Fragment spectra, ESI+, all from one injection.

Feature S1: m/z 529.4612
59.0620 (127); 147.0390 (145); 149.0602 (139) "C9H9O2+"; 161.0948 (451); 165.0544 (204) "C9H9O3+"; 175.1181 (90); 203.1058 (300) "C13H15O2+"; 217.0196 (515); 219.1751 (1093) "C15H23O+"; 221.1165 (127) "C13H17O3+"; 233.1907 (208) "C16H25O+"; 235.1691 (1006) "C15H23O2+"; 235.1928 (131); 259.1695 (754) "C17H23O2+"; 335.1241 (1201); 335.1809 (94); 335.2184 (104); 417.3355 (406) "C27H45O3+"; 469.0653 (332); 487.4345 (119); 487.4522 (740) "C33H59O2+"; 529.4612 (10000) "precursor"
Annotation?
Tentative composition C35H61O3+. A better scan would help confirm this. Observed at 9.2 min.
Structure candidates for C35H60O3 [M+H]+, most likely first: CCCCCCCCCCCCCCCCCCOC(=O)C=Cc1cc(C(C)(C)C)c(O)c(C(C)(C)C)c1: 0.25; something else: 0.75

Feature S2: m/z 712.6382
59.0643 (84); 71.0958 (69); 161.1013 (69); 239.2503 (168); 312.2667 (96); 326.2755 (147); 411.3499 (3030); 439.3249 (114); 439.3779 (5083) "C27H51O4+"; 439.4314 (285); 453.3967 (174); 467.4077 (1650) "C29H55O4+"; 495.4395 (1570) "C31H59O4+"; 518.3423 (248); 523.4716 (1058) "C33H63O4+"; 551.5081 (2568); 565.5119 (65); 579.5301 (2109); 677.6177 (708); 695.6700 (215); 712.6448 (10000) "precursor"
Annotation?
Tentative composition C43H86NO6+. A better scan would help confirm this. Observed at 9.6 min.

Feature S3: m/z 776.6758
223.2037 (223); 264.2698 (582) "C18H34N+"; 283.2285 (183); 297.2397 (220); 311.2527 (211); 385.2739 (447) "C25H37O3+"; 392.2910 (211); 479.4120 (606) "C30H55O4+"; 491.4160 (198); 502.4966 (468) "C34H64NO+"; 505.4256 (2089) "C32H57O4+"; 507.4315 (192); 519.4391 (1991) "C33H59O4+"; 533.4603 (2076); 547.4877 (239); 561.4800 (121); 635.5391 (140); 661.6121 (307) "C43H81O4+"; 718.5876 (114); 733.5286 (115); 758.7365 (2571); 776.6772 (10000) "precursor"
Annotation?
Composition C48H90NO6+; not identified further. Class: Glycerolipids. Observed at 9.6 min.

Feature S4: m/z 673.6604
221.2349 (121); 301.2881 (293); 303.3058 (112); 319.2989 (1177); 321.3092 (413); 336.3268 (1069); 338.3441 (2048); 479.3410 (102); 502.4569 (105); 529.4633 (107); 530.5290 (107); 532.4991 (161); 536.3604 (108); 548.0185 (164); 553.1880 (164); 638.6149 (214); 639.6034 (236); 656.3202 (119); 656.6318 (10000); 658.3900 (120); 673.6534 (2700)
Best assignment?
Tentative formulas, best first: C44H85N2O2+ (score 0.92, explains 53%). If C44H85N2O2+: main product ions: 656.6318 C44H82NO2+, 336.3268 C22H42NO+, 319.2989 C22H39O+. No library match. Observed at 9.7 min.

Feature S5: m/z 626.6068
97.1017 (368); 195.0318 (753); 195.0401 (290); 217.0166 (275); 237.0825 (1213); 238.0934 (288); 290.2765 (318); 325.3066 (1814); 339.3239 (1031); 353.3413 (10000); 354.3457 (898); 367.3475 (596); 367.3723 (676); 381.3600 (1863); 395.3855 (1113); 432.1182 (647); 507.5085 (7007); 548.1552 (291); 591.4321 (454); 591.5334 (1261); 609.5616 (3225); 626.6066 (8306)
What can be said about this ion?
Tentative composition C39H80NO4+. Observed at 9.7 min.

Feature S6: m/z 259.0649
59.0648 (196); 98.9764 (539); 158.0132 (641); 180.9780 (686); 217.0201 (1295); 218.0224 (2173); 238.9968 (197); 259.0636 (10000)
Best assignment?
Reads as iron adduct ion (FeC13H17NO+). Observed at 9.8 min.

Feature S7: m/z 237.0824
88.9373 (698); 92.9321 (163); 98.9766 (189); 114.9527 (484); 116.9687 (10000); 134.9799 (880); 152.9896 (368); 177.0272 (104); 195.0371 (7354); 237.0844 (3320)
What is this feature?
Reads as calcium adduct ion (CaC8H21O3S+). Observed at 10.1 min.

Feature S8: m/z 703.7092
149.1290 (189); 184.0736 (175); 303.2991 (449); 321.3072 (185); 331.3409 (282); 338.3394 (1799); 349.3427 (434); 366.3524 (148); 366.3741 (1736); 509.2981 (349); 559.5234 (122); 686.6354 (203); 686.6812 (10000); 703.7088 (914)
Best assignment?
Tentative formulas, best first: C46H91N2O2+ (score 0.77, explains 52%). If C46H91N2O2+: assigned ions: 686.6812 C46H88NO2+, 366.3741 C24H48NO+, 303.2991 C17H39N2O2+. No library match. Observed at 10.2 min.

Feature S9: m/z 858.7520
195.0372 (150); 207.9966 (224); 263.2368 (178) "C18H31O+"; 337.2851 (168); 533.4552 (169) "C34H61O4+"; 535.4783 (320); 559.4708 (284) "C36H63O4+"; 561.4827 (1946); 563.5068 (217); 571.4609 (204) "C36H61NO4+•"; 573.4837 (1126); 575.5045 (259) "C37H67O4+"; 585.4905 (379) "C38H65O4+"; 587.4926 (1493) "C37H65NO4+•"; 599.5032 (727) "C39H67O4+"; 601.4955 (164); 601.5262 (720); 675.5284 (190); 793.5644 (378); 798.4521 (310); 841.7307 (478) "C54H97O6+"; 858.7523 (10000) "precursor"
Which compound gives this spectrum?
Composition C54H100NO6+; not identified further. Class: Glycerolipids. Observed at 10.2 min.

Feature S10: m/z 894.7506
293.2286 (113); 311.2355 (173) "C22H31O+"; 313.2749 (147) "C19H37O3+"; 549.4870 (2174) "C35H65O4+"; 551.4990 (737); 577.3624 (126); 579.5259 (256); 593.3809 (118); 593.5071 (170); 621.4813 (613); 623.5001 (583) "C41H67O4+"; 812.6948 (182) "C55H90NO3+"; 825.6985 (139) "C53H93O6+"; 829.6617 (499); 847.6597 (310); 847.6809 (118); 859.6784 (204); 859.7142 (551) "C57H95O5+"; 877.7156 (608); 877.7406 (206); 877.7725 (172); 894.7485 (10000) "precursor"
What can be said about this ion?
Likely formula C57H96O6 ([M+NH4]+, ion C57H100NO6+). Class: Glycerolipids. Observed at 10.2 min.

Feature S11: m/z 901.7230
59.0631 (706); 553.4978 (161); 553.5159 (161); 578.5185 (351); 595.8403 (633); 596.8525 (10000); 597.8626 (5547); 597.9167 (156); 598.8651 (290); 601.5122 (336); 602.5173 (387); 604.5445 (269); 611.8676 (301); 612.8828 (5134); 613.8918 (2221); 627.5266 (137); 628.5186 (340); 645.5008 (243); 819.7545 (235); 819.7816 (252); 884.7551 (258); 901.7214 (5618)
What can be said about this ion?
Composition C57H98NaO6+; not identified further. Another ion of the same compound would help confirm this. Observed at 10.4 min.

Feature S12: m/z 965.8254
59.0652 (113); 301.2136 (398); 327.2236 (498); 617.5053 (931); 617.5281 (119); 622.4548 (119); 625.5255 (120); 627.5427 (120); 639.4935 (282); 643.5264 (648) "C41H71O5+"; 771.7545 (759); 881.7535 (722) "C59H97N2O3+"; 882.7195 (201); 882.7589 (894); 883.7581 (10000) "C60H99O4+"; 905.6989 (672); 907.7547 (1009) "C57H99N2O6+"; 907.7806 (661); 907.8412 (180); 921.7474 (2143); 955.7670 (296); 965.8380 (2937) "precursor"
What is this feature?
Tentative composition C61H109N2O6+. Another ion of the same compound would help confirm this. Observed at 10.7 min.

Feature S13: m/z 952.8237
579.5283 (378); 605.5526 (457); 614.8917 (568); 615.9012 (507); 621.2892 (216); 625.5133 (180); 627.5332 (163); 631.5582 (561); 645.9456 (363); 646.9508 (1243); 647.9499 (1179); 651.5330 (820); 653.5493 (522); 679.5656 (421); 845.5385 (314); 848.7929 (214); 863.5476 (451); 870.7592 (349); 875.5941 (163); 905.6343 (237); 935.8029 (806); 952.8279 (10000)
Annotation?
Composition C61H110NO6+; not identified further. Observed at 10.7 min.

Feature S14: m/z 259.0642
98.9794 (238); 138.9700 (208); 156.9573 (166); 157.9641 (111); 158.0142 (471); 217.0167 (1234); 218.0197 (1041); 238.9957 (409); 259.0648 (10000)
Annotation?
Reads as iron adduct ion (FeC13H17NO+). Observed at 10.8 min.

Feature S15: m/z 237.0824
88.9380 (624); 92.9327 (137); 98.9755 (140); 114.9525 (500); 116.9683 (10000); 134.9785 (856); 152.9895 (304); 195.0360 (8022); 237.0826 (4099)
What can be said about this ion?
Reads as calcium adduct ion (CaC8H21O3S+). Observed at 10.8 min.

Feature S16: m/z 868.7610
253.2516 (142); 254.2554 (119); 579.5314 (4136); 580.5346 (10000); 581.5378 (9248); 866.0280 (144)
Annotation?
Tentative composition C53H103O8+. The selected precursor is its M+1 isotope peak. Observed at 11.0 min.

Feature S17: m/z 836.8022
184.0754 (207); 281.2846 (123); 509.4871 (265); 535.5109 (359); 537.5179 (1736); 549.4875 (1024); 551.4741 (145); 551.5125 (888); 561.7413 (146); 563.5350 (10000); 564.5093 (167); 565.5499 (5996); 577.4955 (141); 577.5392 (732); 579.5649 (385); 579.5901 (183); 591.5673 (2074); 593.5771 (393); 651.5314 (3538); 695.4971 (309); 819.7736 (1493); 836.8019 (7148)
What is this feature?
Composition C53H106NO5+; not identified further. A better scan would help confirm this. Observed at 11.0 min.

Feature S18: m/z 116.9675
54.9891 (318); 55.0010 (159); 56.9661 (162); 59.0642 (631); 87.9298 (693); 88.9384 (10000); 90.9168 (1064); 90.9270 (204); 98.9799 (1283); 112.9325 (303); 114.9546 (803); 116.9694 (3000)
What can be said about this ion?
Likely inorganic or metal-containing ion. Observed at 11.4 min.

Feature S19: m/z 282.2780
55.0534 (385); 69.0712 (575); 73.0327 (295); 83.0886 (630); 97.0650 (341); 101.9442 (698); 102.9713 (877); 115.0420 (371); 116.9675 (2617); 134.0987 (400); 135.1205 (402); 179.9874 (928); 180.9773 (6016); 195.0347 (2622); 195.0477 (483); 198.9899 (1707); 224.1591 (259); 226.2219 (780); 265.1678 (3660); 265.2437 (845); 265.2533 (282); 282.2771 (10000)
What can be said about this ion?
Fragments with one fitting formula: 97.0650 C6H9O+, 55.0534 C4H7+. No formula scored well. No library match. Observed at 11.4 min.

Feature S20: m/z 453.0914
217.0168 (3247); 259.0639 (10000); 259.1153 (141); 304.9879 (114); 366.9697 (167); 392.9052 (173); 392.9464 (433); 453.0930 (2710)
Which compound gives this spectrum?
Tentative formulas, best first: C17H22N2NaO9S+ (score 0.11, explains 79%). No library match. Observed at 11.4 min.

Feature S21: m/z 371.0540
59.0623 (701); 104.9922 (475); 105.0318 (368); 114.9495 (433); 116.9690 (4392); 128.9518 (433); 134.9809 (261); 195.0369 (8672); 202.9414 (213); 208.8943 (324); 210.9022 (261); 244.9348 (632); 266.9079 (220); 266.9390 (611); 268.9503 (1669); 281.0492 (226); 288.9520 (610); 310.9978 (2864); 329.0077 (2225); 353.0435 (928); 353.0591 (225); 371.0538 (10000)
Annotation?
Likely metal adduct ion. Observed at 11.4 min.

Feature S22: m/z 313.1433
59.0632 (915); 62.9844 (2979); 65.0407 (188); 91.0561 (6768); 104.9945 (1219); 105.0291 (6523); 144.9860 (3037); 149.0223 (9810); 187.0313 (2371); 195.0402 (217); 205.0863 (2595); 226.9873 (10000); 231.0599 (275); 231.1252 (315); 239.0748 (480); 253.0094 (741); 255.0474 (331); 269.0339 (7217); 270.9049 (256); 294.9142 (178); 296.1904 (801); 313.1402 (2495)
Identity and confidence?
Tentative composition C19H21O4+. A better scan would help confirm this. Much of the strong signal is not assigned to this ion. Observed at 11.6 min.

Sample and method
Sample origin: Mus musculus
Genotype: db/db diabetic
Method: positive ion mode
Health: diabetic
Material: Retina
Dataset: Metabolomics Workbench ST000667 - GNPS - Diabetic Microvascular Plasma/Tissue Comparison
